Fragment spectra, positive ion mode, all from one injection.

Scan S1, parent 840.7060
519.4664/55 C33H61NO3+•
521.4426/53 C32H59NO4+•
543.5002/13
545.4344/10
547.4866/11 C39H63O+
569.4453/12 C36H59NO4+•
573.4684/36
575.5579/5
595.4882/11
599.5241/11 C36H71O6+
623.5676/14
805.7530/10
823.7068/100 C53H93NO5+•
840.7133/7 precursor
Annotation?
Tentative composition C53H94NO6+. Class: Glycerolipids. (p = 0.78). RT 1565 s.

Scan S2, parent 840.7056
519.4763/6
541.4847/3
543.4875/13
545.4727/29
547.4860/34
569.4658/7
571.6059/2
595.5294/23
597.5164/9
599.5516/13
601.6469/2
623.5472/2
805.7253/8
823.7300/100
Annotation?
Composition C53H94NO6+; not identified further. A better scan would help confirm this. RT 1555 s.

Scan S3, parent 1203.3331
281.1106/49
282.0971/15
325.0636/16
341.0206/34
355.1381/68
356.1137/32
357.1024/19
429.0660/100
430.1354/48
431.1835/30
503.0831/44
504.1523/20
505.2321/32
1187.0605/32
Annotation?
Reads as siloxane background ion. A better scan would help confirm this. (p = 0.93). RT 1553 s.

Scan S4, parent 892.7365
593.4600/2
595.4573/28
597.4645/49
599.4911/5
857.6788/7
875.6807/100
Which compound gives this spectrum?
Tentative composition C57H98NO6+. Much of the strong signal is not assigned to this ion. RT 1558 s.

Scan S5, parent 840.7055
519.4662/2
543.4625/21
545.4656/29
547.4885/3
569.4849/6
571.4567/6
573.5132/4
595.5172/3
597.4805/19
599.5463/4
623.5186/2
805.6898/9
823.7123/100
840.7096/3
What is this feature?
Composition C53H94NO6+; not identified further. A better scan would help confirm this. RT 1548 s.

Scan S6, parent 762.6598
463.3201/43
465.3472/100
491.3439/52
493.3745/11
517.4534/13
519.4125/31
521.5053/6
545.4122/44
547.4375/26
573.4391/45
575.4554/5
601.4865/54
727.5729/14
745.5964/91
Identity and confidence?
Tentative composition C47H88NO6+. A better scan would help confirm this. Much of the strong signal is not assigned to this ion. RT 1527 s.

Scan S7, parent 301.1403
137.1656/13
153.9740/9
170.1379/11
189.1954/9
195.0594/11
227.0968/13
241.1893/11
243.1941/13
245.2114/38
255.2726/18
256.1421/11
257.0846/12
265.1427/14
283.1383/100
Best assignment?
Tentative composition C16H22NaO4+. A better scan would help confirm this. RT 1545 s.

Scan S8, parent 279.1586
149.0233/100 C8H5O3+
236.7708/2
253.7283/2
262.1788/3
What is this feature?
Likely formula C16H22O4 ([M+H]+, ion C16H23O4+). Class: Benzene and substituted derivatives. (p = 0.86). RT 1531 s.
Possible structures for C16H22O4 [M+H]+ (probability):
- 0.29 Dibutyl phthalate, CCCCOC(=O)c1ccccc1C(=O)OCCCC
- 0.07 Diisobutyl phthalate, CC(C)COC(=O)c1ccccc1C(=O)OCC(C)C
- 0.05 Octyl hydrogen phthalate, CCCCCCCCOC(=O)c1ccccc1C(=O)O
- 0.59 something else

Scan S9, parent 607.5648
95.0854/46 C7H11+
97.1010/22 C7H13+
109.1011/33 C8H13+
111.1168/14 C8H15+
123.1169/17 C9H15+
125.1322/2
137.1325/11 C10H17+
151.1483/2 C11H19+
249.2579/6 C18H33+
267.2686/14 C18H35O+
439.2122/2
495.2674/10
551.3269/2
607.5667/100 precursor
Best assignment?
Composition C39H75O4+; not identified further. Class: Glycerolipids. (p = 1.00). RT 1512 s.

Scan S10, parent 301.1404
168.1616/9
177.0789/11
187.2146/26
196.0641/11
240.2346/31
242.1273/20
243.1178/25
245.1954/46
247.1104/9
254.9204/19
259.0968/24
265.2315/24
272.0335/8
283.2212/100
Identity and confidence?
Composition C16H22NaO4+; not identified further. This ion alone may not settle the call. RT 1514 s.

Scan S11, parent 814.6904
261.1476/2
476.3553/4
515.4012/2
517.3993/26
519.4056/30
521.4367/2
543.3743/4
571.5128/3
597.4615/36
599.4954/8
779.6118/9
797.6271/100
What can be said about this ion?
Composition C51H92NO6+; not identified further. A better scan would help confirm this. Much of the strong signal is not assigned to this ion. RT 1541 s.

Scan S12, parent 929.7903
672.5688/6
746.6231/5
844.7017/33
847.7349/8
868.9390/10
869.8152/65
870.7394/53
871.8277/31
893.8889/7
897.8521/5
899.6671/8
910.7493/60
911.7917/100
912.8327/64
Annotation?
Tentative composition C57H105N2O7+. This ion alone may not settle the call. RT 1529 s.

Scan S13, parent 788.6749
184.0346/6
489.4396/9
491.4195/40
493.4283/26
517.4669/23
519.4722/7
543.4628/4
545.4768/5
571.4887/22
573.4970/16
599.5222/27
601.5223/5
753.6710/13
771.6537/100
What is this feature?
Tentative composition C49H90NO6+. A better scan would help confirm this. RT 1534 s.

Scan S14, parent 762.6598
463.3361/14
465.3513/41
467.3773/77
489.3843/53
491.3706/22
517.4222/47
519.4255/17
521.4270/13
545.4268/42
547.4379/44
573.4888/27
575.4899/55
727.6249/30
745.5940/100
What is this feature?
Tentative composition C47H88NO6+. RT 1537 s.

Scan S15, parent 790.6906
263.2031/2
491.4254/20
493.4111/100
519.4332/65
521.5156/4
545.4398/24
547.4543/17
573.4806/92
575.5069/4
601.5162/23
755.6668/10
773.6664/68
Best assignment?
Composition C49H92NO6+; not identified further. A better scan would help confirm this. RT 1564 s.

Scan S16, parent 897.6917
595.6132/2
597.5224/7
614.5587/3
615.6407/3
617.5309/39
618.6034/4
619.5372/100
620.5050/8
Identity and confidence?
Composition C57H94NaO6+; not identified further. This ion alone may not settle the call. RT 1560 s.

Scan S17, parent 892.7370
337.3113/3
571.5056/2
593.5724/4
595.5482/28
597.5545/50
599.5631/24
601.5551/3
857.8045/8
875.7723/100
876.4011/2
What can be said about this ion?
Tentative composition C57H98NO6+. Much of the strong signal is not assigned to this ion. RT 1566 s.

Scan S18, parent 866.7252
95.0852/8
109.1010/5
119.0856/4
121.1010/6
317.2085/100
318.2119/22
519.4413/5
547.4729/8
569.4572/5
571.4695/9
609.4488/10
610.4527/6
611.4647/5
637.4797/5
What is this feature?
Tentative composition C55H96NO6+. RT 1574 s.

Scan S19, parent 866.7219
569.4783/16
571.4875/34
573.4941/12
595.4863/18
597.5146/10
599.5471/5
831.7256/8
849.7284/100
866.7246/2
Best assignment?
Tentative composition C55H96NO6+. RT 1556 s.

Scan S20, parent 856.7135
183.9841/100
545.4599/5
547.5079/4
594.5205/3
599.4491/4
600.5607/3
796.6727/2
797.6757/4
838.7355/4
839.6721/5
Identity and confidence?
Tentative composition C50H99NO7P+. A better scan would help confirm this. Much of the strong signal is not assigned to this ion. RT 1508 s.

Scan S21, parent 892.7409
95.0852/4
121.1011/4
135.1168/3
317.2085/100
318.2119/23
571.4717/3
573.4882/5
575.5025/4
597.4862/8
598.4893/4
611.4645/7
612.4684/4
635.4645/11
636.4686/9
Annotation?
Composition C57H98NO6+; not identified further. RT 1576 s.

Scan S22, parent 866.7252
317.1908/41 C23H25O+
519.4648/29 C33H61NO3+•
521.4727/16 C37H61O+
545.4684/29
547.4816/61
569.4590/14
571.4852/20
573.5012/10 C41H65O+
599.5433/25 C43H69N+•
601.5780/14 C37H77O5+
621.4806/17
831.7040/9
849.7351/100
866.7147/86 precursor
Identity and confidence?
Tentative composition C55H96NO6+. Class: Glycerolipids. A better scan would help confirm this. (p = 0.89). RT 1574 s.

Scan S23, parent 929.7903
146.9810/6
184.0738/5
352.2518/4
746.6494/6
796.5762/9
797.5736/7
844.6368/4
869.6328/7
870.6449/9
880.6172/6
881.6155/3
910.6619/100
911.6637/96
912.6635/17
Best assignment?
Tentative composition C57H105N2O7+. This ion alone may not settle the call. RT 1528 s.

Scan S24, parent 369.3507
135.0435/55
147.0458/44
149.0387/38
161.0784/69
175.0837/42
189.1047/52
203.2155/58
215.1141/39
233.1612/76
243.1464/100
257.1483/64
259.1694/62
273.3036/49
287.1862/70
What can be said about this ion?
Composition C27H45+; not identified further. A better scan would help confirm this. Much of the strong signal is not assigned to this ion. RT 1523 s.

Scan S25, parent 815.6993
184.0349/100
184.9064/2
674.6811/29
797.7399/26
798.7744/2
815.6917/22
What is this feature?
Tentative composition C47H96N2O6P+. RT 1510 s.

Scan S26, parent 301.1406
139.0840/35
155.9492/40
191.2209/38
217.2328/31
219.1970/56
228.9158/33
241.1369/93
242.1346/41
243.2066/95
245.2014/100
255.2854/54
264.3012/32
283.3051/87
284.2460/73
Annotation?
Tentative composition C16H22NaO4+. RT 1535 s.

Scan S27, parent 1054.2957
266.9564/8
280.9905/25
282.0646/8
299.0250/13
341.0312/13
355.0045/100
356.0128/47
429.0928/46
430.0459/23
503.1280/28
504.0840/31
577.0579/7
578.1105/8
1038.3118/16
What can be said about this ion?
Reads as siloxane background ion. A better scan would help confirm this. (p = 0.93). RT 1508 s.

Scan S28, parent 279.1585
149.0233/100 C8H5O3+
262.1810/4
What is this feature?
Likely formula C16H22O4 ([M+H]+, ion C16H23O4+). Class: Benzene and substituted derivatives. (p = 0.77). RT 1541 s.
Possible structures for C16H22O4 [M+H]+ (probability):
- 0.29 Dibutyl phthalate, CCCCOC(=O)c1ccccc1C(=O)OCCCC
- 0.08 Diisobutyl phthalate, CC(C)COC(=O)c1ccccc1C(=O)OCC(C)C
- 0.07 Octyl hydrogen phthalate, CCCCCCCCOC(=O)c1ccccc1C(=O)O
- 0.56 something else

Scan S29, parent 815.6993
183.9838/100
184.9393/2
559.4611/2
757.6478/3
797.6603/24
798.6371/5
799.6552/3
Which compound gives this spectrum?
Tentative composition C47H96N2O6P+. A better scan would help confirm this. Much of the strong signal is not assigned to this ion. RT 1526 s.

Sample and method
Source: Homo sapiens
Mass spectrometer: LTQ Velos ETD
This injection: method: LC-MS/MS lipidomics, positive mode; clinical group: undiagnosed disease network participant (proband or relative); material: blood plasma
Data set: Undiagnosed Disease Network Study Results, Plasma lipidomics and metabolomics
